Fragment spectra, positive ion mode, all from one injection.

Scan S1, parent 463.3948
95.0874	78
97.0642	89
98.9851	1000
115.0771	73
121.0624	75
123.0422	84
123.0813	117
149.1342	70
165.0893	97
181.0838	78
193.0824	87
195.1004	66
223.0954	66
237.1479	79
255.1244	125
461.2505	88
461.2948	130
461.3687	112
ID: By mass alone: 123.0813 C8H11O+. Formula: undetermined. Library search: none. Elutes at 10.5 min.

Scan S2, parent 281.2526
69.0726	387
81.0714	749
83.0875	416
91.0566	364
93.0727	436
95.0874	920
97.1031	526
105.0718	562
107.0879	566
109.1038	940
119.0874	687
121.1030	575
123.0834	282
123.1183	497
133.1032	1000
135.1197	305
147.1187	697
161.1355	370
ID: Formula: undetermined. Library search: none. Elutes at 8.0 min.

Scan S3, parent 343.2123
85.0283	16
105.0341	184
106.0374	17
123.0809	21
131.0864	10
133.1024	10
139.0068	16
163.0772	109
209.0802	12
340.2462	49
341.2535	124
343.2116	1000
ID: By mass alone: 131.0864 C10H11+, 123.0809 C8H11O+, 85.0283 C4H5O2+. Formula: undetermined. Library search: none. Elutes at 5.4 min.

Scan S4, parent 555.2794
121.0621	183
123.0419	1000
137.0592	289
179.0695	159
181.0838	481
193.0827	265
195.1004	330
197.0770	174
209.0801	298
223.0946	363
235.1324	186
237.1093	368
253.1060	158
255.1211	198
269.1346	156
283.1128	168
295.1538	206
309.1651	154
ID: Formula candidates: C26H44NaO11+ (100% of fragment height). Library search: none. Elutes at 11.8 min.

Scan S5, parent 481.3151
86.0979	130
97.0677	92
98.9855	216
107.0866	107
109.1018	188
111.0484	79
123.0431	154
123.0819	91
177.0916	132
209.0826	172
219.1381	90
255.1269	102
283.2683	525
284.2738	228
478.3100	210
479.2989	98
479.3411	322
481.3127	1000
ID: By mass alone: 109.1018 C8H13+. Formula: undetermined. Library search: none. Elutes at 8.1 min.

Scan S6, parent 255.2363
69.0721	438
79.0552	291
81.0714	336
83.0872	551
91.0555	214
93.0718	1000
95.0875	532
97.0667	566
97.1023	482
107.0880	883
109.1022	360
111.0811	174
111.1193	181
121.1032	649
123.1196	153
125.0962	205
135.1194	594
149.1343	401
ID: Formula: undetermined. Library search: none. Elutes at 6.4 min.

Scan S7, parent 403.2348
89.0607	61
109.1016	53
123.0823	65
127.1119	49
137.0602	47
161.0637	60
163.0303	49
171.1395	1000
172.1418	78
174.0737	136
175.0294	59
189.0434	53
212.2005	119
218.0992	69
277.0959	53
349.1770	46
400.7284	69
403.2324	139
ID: By mass alone: 109.1016 C8H13+, 89.0607 C4H9O2+. Formula: undetermined. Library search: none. Elutes at 5.6 min.

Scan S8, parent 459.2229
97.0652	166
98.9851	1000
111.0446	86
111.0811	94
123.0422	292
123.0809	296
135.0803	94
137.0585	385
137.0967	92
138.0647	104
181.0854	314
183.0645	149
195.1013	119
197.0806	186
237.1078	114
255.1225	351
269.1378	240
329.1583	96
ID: By mass alone: 137.0967 C9H13O+, 123.0809 C8H11O+, 111.0811 C7H11O+, 111.0446 C6H7O2+, 97.0652 C6H9O+. Formula: undetermined. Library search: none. Elutes at 10.4 min.

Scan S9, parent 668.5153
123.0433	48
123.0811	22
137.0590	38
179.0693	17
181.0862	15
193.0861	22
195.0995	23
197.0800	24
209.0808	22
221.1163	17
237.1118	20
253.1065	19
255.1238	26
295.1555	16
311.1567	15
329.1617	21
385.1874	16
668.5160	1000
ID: By mass alone: 123.0811 C8H11O+. Formula: undetermined. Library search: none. Elutes at 9.3 min.

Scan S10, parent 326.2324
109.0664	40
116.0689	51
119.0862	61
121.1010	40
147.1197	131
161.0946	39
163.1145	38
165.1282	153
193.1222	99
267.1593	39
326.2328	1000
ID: Losses from the precursor: C3H9N to 267.1593. Fragments: 267.1593 C15H23O4+, 193.1222 C12H17O2+, 165.1282 C11H17O+, 121.1010 C9H13+, 119.0862 C9H11+. Tentative composition C18H32NO4+. Elutes at 5.2 min.

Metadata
Source: Homo sapiens
Instrument: maXis
Sample metadata: material: infant stool; method: C18 RP-UHPLC, positive mode, Bruker maXis; clinical group: preterm infant
Project: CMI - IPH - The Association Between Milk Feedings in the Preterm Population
